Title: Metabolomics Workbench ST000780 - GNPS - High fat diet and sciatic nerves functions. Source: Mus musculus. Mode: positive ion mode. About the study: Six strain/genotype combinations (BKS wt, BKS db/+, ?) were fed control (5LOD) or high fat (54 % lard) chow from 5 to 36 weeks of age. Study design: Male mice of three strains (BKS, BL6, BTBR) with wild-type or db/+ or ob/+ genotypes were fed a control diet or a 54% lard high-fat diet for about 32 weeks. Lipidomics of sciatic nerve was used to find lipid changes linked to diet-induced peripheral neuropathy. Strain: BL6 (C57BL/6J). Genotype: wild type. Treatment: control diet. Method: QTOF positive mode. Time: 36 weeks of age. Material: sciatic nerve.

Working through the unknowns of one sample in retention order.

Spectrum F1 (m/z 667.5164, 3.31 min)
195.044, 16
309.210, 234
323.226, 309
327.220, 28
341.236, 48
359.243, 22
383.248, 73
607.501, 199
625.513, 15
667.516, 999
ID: Precursor loses C2H4O2 to 607.501. Tentative formulas, best first: C36H77O6P2+, score 0.19. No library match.

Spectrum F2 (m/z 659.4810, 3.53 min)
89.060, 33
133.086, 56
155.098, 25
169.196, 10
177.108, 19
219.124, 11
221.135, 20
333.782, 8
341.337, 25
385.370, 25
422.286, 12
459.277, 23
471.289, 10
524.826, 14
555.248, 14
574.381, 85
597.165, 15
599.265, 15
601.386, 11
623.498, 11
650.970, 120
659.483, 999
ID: By mass alone: 169.196 C12H25+, 89.060 C4H9O2+. Commonly read as 89.060 (polyethylene glycol unit), though other structures fit. No formula scored well. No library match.

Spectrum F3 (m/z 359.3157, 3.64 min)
57.072, 47
67.057, 21
71.087, 61
81.073, 31
85.103, 34
95.086, 45 = C7H11+
97.102, 24
109.102, 35
123.115, 20
267.267, 221 = C18H35O+ (loss of C3H8O3)
285.277, 59
341.303, 999 = C21H41O3+ (loss of H2O)
342.092, 22
359.314, 260 = precursor
ID: Best ion formula, uncertain: C21H43O4+. This ion alone may not settle the call. Estimated probability 0.69.

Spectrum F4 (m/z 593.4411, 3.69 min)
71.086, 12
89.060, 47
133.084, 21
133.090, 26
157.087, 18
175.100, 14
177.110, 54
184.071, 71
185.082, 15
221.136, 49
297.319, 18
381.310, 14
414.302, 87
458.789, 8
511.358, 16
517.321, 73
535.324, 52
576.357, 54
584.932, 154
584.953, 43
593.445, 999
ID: By mass alone: 89.060 C4H9O2+, 71.086 C5H11+. Commonly read as 89.060 (polyethylene glycol unit), though other structures fit. No formula scored well. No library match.

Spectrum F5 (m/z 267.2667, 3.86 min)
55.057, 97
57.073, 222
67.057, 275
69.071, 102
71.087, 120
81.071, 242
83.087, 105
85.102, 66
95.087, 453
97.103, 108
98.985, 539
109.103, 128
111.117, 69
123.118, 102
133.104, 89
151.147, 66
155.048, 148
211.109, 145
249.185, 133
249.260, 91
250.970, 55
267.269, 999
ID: Composition C18H35O+; not identified further. A better scan would help confirm this. Much of the strong signal is not assigned to this ion.

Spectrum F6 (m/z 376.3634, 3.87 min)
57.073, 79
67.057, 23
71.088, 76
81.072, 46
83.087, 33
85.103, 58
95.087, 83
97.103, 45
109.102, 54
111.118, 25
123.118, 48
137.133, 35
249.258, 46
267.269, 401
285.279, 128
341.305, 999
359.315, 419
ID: By mass alone: 109.102 C8H13+, 95.087 C7H11+. No formula scored well. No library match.

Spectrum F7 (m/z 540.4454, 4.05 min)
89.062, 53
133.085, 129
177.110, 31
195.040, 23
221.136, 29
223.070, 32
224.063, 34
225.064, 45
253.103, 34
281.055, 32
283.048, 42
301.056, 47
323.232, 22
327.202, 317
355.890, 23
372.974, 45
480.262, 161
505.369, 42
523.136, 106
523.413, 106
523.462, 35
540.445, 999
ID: Tentatively CCCCCCCCCCCCCCOCCOCCOCCOCCOCCOCCOCCO or a related isomer (C28H58O8, [M+NH4]+).

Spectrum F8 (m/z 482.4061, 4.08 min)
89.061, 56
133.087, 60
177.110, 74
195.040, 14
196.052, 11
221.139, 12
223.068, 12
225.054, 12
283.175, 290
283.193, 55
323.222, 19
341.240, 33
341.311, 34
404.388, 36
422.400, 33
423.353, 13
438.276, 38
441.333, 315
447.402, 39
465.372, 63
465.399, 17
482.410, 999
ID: Composition C25H56NO7+; not identified further. A better scan would help confirm this.

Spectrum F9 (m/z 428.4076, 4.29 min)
85.030, 101
88.076, 29
100.111, 21
308.206, 36
350.387, 58
368.391, 999 = C24H50NO+ (loss of C2H4O2)
368.420, 79
369.295, 59
369.311, 59
393.232, 102
411.183, 62
428.409, 803 = precursor
ID: Best ion formula, uncertain: C26H54NO3+. A better scan would help confirm this. Estimated probability 0.70.

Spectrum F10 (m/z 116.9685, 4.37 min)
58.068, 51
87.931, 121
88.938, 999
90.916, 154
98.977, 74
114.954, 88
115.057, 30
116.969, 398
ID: Reads as inorganic or metal-containing ion. Estimated probability 0.80.

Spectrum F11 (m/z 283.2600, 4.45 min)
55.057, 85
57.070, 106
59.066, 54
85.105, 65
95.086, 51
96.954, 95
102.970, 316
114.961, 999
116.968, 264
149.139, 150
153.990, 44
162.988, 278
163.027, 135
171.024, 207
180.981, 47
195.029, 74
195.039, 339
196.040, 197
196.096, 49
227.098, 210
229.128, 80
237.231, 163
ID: Best ion formula, uncertain: C18H35O2+. Much of the strong signal is not assigned to this ion.

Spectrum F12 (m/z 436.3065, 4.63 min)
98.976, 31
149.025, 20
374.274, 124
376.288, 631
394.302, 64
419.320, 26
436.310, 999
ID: Precursor loses C2H4O2 to 376.288. Tentative formulas, best first: C22H46NO5S+, score 0.30. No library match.

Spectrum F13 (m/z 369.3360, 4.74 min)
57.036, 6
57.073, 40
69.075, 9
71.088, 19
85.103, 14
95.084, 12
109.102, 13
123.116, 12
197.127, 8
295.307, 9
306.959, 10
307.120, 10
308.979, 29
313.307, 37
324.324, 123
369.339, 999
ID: Best ion formula, uncertain: C23H45O3+. This ion alone may not settle the call.

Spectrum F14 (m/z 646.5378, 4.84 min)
159.120, 34
241.192, 48
253.196, 78 = C19H25+
254.207, 38
271.207, 54 = C19H27O+
307.242, 48 = C23H31+
317.226, 42 = C24H29+
335.237, 135 = C24H31O+
353.250, 660 = C24H33O2+
371.260, 865
388.049, 28
389.269, 999 = C24H37O4+
511.198, 32
512.184, 27
611.489, 35
611.507, 35
624.330, 53
629.384, 47
629.516, 162 = C40H69O5+ (loss of NH3)
646.545, 358 = precursor
ID: Best ion formula, uncertain: C40H72NO5+. Estimated probability 0.65.

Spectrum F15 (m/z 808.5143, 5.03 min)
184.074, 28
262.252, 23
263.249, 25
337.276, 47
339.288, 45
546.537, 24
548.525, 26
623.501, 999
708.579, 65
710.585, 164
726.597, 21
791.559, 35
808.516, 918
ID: Best ion formula, uncertain: C44H75NO10P+. A better scan would help confirm this.

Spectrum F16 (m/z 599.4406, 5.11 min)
132.046, 34
149.074, 37
195.044, 29
261.135, 29
350.348, 40
392.358, 194
469.381, 999
479.358, 26
540.378, 28
581.432, 529 = C33H61N2O4S+ (loss of H2O)
599.440, 342 = precursor
ID: C33H63N2O5S+; most likely C33H62N2O5S as [M+H]+. No structure assigned. Estimated probability 0.72.
Chance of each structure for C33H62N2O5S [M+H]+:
CCCCCCCCC=CCCCCCCCCCCCC(=O)SCCNC(=O)CCNC(=O)C(O)C(C)(C)CO (in silico), p=0.12
CCCCCCCCC=CCCCCCCCCCCCC(=O)N(CCC(=O)NCCS)C(=O)C(O)C(C)(C)CO (in silico), p=0.03
none of these, p=0.85

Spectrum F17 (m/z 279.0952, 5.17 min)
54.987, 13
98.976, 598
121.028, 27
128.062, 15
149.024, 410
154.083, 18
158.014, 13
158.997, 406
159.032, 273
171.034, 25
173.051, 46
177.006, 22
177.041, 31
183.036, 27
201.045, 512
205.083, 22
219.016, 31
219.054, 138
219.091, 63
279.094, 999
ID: Composition C18H16OP+; not identified further. Much of the strong signal is not assigned to this ion.

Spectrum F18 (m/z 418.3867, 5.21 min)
57.070, 55 = C4H9+
95.087, 55
123.116, 20
221.234, 36
309.316, 216 = C21H41O+
327.329, 33
358.250, 46
365.316, 121
383.355, 999 = C24H47O3+ (loss of H2O + NH3)
401.360, 802
418.381, 239
ID: A weak lead: MG 21:0, C24H48O4, [M+NH4]+. Estimated probability 0.53.

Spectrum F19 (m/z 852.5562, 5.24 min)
575.502, 999 = C37H67O4+
835.527, 161
852.556, 119 = precursor
ID: C43H83NO13P+; most likely C43H79O13P as [M+NH4]+. No structure assigned. Estimated probability 0.97.

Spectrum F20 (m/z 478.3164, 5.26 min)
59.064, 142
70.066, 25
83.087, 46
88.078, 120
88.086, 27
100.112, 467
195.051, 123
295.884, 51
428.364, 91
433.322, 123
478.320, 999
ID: By mass alone: 100.112 C6H14N+, 88.086 C3H10N3+, 83.087 C6H11+, 70.066 C4H8N+. No formula scored well. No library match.

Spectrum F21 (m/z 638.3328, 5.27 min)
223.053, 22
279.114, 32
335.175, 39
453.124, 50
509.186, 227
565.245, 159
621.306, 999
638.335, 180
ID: No formula scored well. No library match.

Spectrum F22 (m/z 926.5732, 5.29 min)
339.287, 20
385.274, 20
649.513, 999
649.631, 35
909.551, 148 = C49H82O13P+ (loss of NH3)
ID: C49H85NO13P+; most likely C49H81O13P as [M+NH4]+. No structure assigned. Class: Glycerophospholipids. Estimated probability 0.87.
